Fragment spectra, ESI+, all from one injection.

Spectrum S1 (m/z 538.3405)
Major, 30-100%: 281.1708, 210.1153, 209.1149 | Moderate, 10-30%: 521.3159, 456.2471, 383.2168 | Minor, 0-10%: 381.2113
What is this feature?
No confident formula. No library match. Eluted at 5.2 min.

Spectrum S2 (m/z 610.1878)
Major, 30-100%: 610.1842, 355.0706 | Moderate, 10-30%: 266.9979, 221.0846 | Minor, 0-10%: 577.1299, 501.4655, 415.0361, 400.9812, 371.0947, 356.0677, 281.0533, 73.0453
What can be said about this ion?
Likely siloxane background ion. Eluted at 6.5 min.

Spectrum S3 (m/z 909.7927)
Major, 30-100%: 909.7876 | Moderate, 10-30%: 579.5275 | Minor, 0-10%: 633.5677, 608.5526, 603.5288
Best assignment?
Best ion formula, uncertain: C59H105O6+. This scan alone may not settle the call. Eluted at 8.1 min.

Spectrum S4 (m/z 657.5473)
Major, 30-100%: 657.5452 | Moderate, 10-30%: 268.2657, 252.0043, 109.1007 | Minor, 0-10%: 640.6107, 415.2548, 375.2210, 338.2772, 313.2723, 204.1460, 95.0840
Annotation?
Ion formula C40H74NaO5+; adduct and structure open. Another ion of the same compound would help confirm this. Eluted at 7.1 min.

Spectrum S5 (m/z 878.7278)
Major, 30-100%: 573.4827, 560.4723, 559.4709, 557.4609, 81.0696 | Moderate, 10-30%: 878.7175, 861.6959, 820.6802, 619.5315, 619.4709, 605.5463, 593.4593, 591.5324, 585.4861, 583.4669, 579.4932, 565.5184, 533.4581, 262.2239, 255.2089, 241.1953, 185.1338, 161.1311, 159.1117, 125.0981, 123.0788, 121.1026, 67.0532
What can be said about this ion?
Best ion formula, uncertain: C56H96NO6+. Eluted at 7.5 min.
Assigned peaks: 878.7175: C56H96NO6+ (precursor); 861.6959: C56H93O6+ loss of NH3; 820.6802: C53H90NO5+ loss of C3H6O; 619.4709: C41H63O4+; 605.5463: C39H73O4+; 593.4593: C39H61O4+; 591.5324: C38H71O4+; 585.4861: C38H65O4+; 565.5184: C36H69O4+; 559.4709: C36H63O4+; 533.4581: C34H61O4+; 255.2089: C19H27+; 241.1953: C18H25+; 81.0696: C6H9+; 67.0532: C5H7+

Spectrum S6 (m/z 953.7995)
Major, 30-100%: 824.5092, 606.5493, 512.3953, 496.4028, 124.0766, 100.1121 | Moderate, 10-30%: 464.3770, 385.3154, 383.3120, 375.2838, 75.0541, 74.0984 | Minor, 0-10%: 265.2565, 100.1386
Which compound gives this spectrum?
Low-mass fragments fit 124.0766 C7H10NO+, 100.1121 C6H14N+, 75.0541 C2H7N2O+. No confident formula. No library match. Eluted at 7.8 min.

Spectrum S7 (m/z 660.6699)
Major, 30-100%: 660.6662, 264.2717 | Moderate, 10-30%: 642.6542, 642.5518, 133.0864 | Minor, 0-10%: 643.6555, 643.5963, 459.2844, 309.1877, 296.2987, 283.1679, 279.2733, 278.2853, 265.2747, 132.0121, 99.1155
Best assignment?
Best ion formula, uncertain: C44H86NO2+. Eluted at 7.5 min.

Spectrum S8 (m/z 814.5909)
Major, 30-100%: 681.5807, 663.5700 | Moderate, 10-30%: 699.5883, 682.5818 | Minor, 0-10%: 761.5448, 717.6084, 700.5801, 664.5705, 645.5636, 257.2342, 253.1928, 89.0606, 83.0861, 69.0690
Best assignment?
Low-mass fragments fit 89.0606 C4H9O2+, 69.0690 C5H9+. No confident formula. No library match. Eluted at 4.4 min.

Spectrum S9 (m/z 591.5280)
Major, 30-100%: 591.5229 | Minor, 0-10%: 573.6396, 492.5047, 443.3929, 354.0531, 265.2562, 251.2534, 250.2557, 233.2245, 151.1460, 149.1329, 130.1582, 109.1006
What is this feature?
Low-mass fragments fit 149.1329 C11H17+, 130.1582 C8H20N+, 109.1006 C8H13+. No confident formula. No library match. Eluted at 7.1 min.

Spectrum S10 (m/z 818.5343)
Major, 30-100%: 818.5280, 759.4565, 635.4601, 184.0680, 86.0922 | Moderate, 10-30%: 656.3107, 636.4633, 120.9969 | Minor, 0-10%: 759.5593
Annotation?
Best ion formula, uncertain: C46H77NO9P+. This scan alone may not settle the call. Eluted at 5.2 min.
Assigned peaks: 818.5280: C46H77NO9P+ (precursor); 759.4565: C43H68O9P+ loss of C3H9N

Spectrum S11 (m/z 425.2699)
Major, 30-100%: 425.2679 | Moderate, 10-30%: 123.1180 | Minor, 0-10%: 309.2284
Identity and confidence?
Ion formula C25H38NaO4+; adduct and structure open. Another ion of the same compound would help confirm this. Eluted at 3.8 min.

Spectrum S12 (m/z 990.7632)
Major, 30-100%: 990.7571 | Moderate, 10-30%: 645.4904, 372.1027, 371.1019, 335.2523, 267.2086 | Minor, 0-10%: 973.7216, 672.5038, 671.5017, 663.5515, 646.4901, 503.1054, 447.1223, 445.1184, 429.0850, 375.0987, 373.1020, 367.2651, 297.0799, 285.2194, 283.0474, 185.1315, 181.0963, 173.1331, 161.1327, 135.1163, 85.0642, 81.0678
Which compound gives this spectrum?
Best ion formula, uncertain: C65H100NO6+. Likely class: Glycerolipids. Eluted at 7.5 min.
Assigned peaks: 990.7571: C65H100NO6+ (precursor); 973.7216: C65H97O6+ loss of NH3; 671.5017: C45H67O4+; 375.0987: C26H15O3+; 372.1027: C26H14NO2+; 367.2651: C25H35O2+; 297.0799: C20H11NO2+•; 285.2194: C20H29O+; 283.0474: C15H9NO5+•; 185.1315: C14H17+; 173.1331: C13H17+; 161.1327: C12H17+; 135.1163: C10H15+; 85.0642: C5H9O+

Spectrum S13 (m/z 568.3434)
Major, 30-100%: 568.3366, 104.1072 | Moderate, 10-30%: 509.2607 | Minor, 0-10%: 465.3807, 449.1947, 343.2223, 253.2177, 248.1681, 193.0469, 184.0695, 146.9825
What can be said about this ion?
Likely formula C28H52NO7P ([M+Na]+, ion C28H52NNaO7P+). Eluted at 3.5 min.
Assigned peaks: 568.3366: C28H52NNaO7P+ (precursor); 509.2607: C25H43NaO7P+ loss of C3H9N; 146.9825: C2H5NaO4P+; 104.1072: C5H14NO+

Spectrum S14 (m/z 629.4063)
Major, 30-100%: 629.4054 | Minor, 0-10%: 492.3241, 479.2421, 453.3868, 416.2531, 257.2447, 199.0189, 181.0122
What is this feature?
Best ion formula, uncertain: C35H58NaO8+. Eluted at 4.7 min.
Assigned peaks: 629.4054: C35H58NaO8+ (precursor); 492.3241: C32H44O4+•; 181.0122: C8H5O5+

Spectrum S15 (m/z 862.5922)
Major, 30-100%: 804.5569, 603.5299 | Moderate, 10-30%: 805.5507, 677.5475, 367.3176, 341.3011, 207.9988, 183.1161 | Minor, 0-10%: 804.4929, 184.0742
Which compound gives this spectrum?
Tentatively the lipid PC 40:9;O (C48H78NO9P, [M+NH4]+). What was isolated is the M+1 isotope of that ion. Eluted at 5.9 min.

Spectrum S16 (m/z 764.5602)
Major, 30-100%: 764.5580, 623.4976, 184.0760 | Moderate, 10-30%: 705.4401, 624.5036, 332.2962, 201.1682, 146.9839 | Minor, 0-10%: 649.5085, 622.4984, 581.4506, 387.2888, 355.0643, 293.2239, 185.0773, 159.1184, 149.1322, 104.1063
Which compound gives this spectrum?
Best ion formula, uncertain: C44H79NO7P+. This scan alone may not settle the call. Eluted at 6.0 min.
Assigned peaks: 764.5580: C44H79NO7P+ (precursor); 622.4984: C37H69NO4P+; 581.4506: C31H66O7P+; 332.2962: C22H38NO+; 293.2239: C15H34O3P+; 184.0760: C12H10NO+; 146.9839: C4H4O4P+; 104.1063: C5H14NO+

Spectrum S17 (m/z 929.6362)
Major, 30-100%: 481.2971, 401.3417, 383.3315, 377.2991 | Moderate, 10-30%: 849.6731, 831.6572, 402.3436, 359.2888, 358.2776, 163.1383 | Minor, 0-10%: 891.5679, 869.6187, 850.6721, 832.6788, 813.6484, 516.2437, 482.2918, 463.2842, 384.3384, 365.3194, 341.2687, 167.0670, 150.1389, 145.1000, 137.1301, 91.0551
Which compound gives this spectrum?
Neutral losses: SO3 to 849.6731. Low-mass fragments fit 91.0551 C7H7+. No confident formula. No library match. Eluted at 2.6 min.

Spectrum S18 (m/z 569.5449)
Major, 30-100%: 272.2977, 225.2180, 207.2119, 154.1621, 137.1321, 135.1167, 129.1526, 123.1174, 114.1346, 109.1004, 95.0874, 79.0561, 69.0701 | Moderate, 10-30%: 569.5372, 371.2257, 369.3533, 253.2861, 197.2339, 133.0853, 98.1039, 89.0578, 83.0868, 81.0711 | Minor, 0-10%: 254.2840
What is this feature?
Low-mass fragments fit 137.1321 C10H17+, 135.1167 C10H15+, 123.1174 C9H15+, 109.1004 C8H13+, 69.0701 C5H9+. No confident formula. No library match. Eluted at 5.8 min.

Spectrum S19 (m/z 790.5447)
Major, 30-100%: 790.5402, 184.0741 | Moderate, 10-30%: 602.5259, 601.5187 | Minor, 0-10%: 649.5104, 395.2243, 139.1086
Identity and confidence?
Best ion formula, uncertain: C45H77NO8P+. Eluted at 5.7 min.
Assigned peaks: 790.5402: C45H77NO8P+ (precursor); 601.5187: C39H69O4+; 184.0741: C5H15NO4P+

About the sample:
MS platform: 6560 Q-TOF LC/MS
Study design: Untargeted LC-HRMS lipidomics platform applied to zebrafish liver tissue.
Run type: pooled QC
Data set: Lipidomics of zebrafish liver tissues
Repository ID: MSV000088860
